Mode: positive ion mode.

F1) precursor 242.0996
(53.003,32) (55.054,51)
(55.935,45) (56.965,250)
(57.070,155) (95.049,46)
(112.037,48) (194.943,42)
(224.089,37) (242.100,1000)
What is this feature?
Composition C9H17NNaO5+; not identified further. It comes off at 3.4 min.
Annotated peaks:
  53.003: C3HO+
  55.054: C4H7+
  57.070: C4H9+
  95.049: C6H7O+
  112.037: C3H7NNaO2+
  224.089: C9H15NNaO4+ (H2O lost)
  242.100: precursor

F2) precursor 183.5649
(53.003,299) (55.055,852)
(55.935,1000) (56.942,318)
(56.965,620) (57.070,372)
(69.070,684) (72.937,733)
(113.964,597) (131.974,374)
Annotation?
No confident match or formula. It comes off at 10.5 min.

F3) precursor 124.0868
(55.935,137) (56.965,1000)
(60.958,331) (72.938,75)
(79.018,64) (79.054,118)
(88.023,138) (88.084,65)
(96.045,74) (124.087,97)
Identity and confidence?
Composition C6H10N3+; not identified further. This scan alone may not settle the call. Much of the strong signal is not assigned to this ion. It comes off at 7.1 min.

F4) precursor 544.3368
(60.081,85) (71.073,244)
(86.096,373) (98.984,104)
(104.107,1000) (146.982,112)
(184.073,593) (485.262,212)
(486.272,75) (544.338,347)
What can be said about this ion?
Likely the lipid LPC 20:4 (C28H50NO7P, [M+H]+). It comes off at 9.7 min.
Annotated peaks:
  60.081: C3H10N+
  86.096: C5H12N+
  98.984: H4O4P+
  104.107: C5H14NO+
  184.073: C5H15NO4P+
  544.338: precursor

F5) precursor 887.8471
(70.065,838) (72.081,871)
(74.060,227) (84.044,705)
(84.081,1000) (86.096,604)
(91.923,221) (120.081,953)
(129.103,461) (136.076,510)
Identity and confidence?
Small ions: 136.076 C8H10NO+, 129.103 C6H13N2O+, 120.081 C8H10N+, 86.096 C5H12N+, 84.081 C5H10N+, 84.044 C4H6NO+, 74.060 C3H8NO+, 72.081 C4H10N+, 70.065 C4H8N+. Possible markers: 136.076 (tyrosine immonium), 120.081 (phenylalanine immonium), 86.096 (leucine or isoleucine immonium). It comes off at 9.1 min.

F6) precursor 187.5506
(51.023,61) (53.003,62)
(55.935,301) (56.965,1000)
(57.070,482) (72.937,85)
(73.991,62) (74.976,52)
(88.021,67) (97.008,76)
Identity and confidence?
Unassigned. It comes off at 2.1 min.

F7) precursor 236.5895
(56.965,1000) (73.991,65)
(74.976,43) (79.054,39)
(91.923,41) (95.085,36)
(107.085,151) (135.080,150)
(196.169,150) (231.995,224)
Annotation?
Unknown. It comes off at 11.0 min.

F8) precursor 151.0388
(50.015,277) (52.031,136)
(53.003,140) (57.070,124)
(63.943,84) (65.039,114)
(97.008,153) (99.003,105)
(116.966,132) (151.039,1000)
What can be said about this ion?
Tentative composition C8H7O3+. It comes off at 4.4 min.

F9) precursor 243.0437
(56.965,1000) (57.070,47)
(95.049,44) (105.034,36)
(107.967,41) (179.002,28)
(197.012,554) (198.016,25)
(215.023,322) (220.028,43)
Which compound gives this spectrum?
Reads as calcium adduct ion (CaC11H11N2O2+). It comes off at 7.1 min.

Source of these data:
Organism: Homo sapiens
Acquired on: Q Exactive
Material: plasma
Clinical group: first episode psychosis
Study: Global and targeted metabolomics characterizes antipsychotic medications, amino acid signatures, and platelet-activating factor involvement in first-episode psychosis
